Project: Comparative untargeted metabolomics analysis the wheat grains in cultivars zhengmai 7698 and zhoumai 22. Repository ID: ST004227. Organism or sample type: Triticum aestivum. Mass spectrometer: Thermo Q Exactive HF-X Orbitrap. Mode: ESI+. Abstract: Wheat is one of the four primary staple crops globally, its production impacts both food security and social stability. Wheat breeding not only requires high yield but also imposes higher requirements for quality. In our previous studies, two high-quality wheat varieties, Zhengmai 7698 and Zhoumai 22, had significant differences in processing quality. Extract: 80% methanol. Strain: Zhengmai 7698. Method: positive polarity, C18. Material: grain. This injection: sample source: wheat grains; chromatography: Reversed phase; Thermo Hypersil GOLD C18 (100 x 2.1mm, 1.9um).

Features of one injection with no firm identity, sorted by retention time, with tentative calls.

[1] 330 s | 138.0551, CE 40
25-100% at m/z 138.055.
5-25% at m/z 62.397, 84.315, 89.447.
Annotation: Ion formula probably C7H8NO2+. A better scan would help confirm this.

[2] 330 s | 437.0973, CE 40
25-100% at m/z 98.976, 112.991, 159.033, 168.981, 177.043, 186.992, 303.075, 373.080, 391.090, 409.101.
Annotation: Probably not a sample metabolite as such: calcium adduct ion, CaC15H25O12+. Estimated probability 0.69.

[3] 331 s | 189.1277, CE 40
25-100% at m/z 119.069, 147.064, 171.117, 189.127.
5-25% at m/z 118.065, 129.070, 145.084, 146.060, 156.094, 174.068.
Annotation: The ion is C13H17O+. A better scan would help confirm this. The spectrum may be mixed.

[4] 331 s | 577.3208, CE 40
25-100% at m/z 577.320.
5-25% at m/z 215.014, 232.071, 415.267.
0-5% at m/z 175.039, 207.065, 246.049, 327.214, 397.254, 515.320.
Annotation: Precursor loses C6H10O5 to 415.267.

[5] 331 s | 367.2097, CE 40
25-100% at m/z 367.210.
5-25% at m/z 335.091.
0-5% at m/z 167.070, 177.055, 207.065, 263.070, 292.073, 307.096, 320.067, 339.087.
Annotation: Not annotated. The spectrum may be mixed.

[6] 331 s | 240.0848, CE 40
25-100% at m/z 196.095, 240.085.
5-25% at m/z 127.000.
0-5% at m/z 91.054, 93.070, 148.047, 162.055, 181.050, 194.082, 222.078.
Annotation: C9H15NNaO5+; most likely C9H15NO5 as [M+Na]+. No structure assigned. Likely class: Carboxylic acids and derivatives. Estimated probability 0.77.
Structure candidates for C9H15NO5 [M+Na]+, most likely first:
  2-[(2-carboxyacetyl)amino]-3-methylpentanoic acid, CCC(C)C(NC(=O)CC(=O)O)C(=O)O (in silico) (0.07)
  2-[(2-carboxyacetyl)amino]-4-methylpentanoic acid, CC(C)CC(NC(=O)CC(=O)O)C(=O)O (in silico) (0.05)
  other (0.88)
Annotated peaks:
  240.085 C9H15NNaO5+ (precursor)
  196.095 C8H15NNaO3+ loss of CO2
  181.050 C9H9O4+ loss of H6NNaO
  162.055 C9H8NO2+ loss of H7NaO3
  127.000 C3H4NaO4+
  93.070 C7H9+
  91.054 C7H7+

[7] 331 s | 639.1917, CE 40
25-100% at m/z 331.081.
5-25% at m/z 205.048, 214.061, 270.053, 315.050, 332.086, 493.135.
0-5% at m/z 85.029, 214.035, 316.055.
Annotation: [M+H]+ of C29H34O16; a weak lead is Tricin 7-rutinoside, COc1cc(-c2cc(=O)c3c(O)cc(OC4OC(COC5OC(C)C(O)C(O)C5O)C(O)C(O)C4O)cc3o2)cc(OC)c1O or something close to it. Likely class: Flavonoids. Estimated probability 0.53.
Structure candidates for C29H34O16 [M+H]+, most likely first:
  Tricin 7-rutinoside, COc1cc(-c2cc(=O)c3c(O)cc(OC4OC(COC5OC(C)C(O)C(O)C5O)C(O)C(O)C4O)cc3o2)cc(OC)c1O (0.34)
  other (0.66)
Annotated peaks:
  493.135 C23H25O12+
  331.081 C17H15O7+
  315.050 C16H11O7+
  85.029 C4H5O2+

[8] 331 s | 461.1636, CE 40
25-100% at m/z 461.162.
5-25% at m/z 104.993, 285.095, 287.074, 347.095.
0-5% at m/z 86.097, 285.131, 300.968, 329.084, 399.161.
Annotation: Precursor loses C6H8O6 to 285.131. Fragments with one fitting formula: 86.097 C5H12N+.

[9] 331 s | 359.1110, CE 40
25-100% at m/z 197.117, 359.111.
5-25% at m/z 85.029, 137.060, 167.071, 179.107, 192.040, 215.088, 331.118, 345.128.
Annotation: Ion formula probably C15H20KN4O4+. This ion alone may not settle the call. Estimated probability 0.57. The spectrum may be mixed.
Annotated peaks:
  359.111 C15H20KN4O4+ (precursor)
  331.118 C14H20KN4O3+ loss of CO
  179.107 C11H15O2+
  167.071 C9H11O3+
  137.060 C8H9O2+
  85.029 C4H5O2+

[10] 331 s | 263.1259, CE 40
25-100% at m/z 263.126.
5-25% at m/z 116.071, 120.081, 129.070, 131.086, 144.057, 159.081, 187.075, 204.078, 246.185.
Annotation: Fragments with one fitting formula: 131.086 C10H11+, 129.070 C10H9+, 120.081 C8H10N+, 116.071 C5H10NO2+.

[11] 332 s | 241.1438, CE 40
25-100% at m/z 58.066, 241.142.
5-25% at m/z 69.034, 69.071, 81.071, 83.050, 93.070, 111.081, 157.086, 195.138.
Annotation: Precursor loses CH2O2 to 195.138. Fragments with one fitting formula: 157.086 C8H13O3+, 111.081 C7H11O+, 93.070 C7H9+, 83.050 C5H7O+, 81.071 C6H9+, 69.071 C5H9+, 69.034 C4H5O+, 58.066 C3H8N+. The spectrum may be mixed.

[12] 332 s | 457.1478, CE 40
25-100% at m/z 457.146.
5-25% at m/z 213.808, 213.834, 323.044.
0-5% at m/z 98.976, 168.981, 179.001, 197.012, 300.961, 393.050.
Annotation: Unassigned.

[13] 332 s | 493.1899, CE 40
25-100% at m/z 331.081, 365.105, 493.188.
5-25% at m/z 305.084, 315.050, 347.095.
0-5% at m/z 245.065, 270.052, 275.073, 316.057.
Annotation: C19H34NaO13+; most likely C19H34O13 as [M+Na]+. No structure assigned. Estimated probability 0.73.
Annotated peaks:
  493.188 C19H34NaO13+ (precursor)
  365.105 C12H22NaO11+
  347.095 C12H20NaO10+
  305.084 C10H18NaO9+
  275.073 C9H16NaO8+
  245.065 C10H13O7+

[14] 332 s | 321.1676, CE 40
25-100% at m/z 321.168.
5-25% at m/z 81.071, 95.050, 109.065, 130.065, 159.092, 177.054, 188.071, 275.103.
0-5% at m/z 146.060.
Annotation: The ion is C16H26NaO5+. A better scan would help confirm this. The spectrum may be mixed.

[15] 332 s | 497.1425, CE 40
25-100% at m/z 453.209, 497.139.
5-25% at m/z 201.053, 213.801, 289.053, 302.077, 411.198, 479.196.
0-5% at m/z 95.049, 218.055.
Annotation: Fragments with one fitting formula: 95.049 C6H7O+. The spectrum may be mixed.
